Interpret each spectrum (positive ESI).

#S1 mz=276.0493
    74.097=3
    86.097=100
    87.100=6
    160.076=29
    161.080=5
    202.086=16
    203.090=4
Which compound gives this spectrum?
Tentative formulas, best first: C14H14NOS2+, score 0.09. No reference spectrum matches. Elutes at 3.9 min.

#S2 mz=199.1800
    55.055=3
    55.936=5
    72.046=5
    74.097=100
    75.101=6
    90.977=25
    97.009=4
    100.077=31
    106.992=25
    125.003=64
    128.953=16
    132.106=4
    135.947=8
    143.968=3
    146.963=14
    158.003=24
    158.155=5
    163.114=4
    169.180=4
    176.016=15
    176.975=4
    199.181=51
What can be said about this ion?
Ion C11H23N2O+, likely [M+H]+ of C11H22N2O; structure open. Elutes at 5.6 min.

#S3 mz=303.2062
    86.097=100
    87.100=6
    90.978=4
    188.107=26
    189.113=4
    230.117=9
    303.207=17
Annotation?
Tentative formulas, best first: C18H27N2O2+, score 0.73. If right, neutral C18H26N2O2, [M+H]+. If C18H27N2O2+: fragments: 230.117 C14H16NO2+, 188.107 C12H14NO+, 86.097 C5H12N+. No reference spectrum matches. Elutes at 6.0 min.

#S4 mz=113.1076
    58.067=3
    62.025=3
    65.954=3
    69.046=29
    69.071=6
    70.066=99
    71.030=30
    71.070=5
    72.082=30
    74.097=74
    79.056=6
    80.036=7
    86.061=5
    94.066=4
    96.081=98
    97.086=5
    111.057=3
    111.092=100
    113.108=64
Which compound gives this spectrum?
Ion C6H13N2+, likely [M+H]+ of C6H12N2; structure open. Confidence 0.98. Elutes at 11.3 min.
Peaks:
- 113.108: precursor
- 96.081: C6H10N+ (NH3 lost)
- 74.097: C4H12N+ (C2HN lost)
- 72.082: C4H10N+ (C2H3N lost)
- 70.066: C4H8N+ (C2H5N lost)
- 69.071: C5H9+ (CH4N2 lost)
- 69.046: C3H5N2+ (C3H8 lost)

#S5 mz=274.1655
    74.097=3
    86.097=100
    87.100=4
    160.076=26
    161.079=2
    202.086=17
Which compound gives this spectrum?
Small ions: 86.097 C5H12N+. Tentative formulas, best first: C13H24NO5+, score 0.38. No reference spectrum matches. Elutes at 3.9 min.

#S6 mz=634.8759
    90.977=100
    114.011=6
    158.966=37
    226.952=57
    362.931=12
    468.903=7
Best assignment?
Reads as inorganic or metal-containing ion. Confidence 0.80. Elutes at 11.2 min.

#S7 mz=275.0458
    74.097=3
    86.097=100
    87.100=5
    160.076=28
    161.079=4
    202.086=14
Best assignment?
Tentative formulas, best first: C10H13Cl2N4O+, score 0.14. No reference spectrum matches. Elutes at 3.8 min.

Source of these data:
Organism listed for the study: Law enforcement seizures, Powder
Material: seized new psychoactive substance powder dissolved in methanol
Extract: methanol
Study: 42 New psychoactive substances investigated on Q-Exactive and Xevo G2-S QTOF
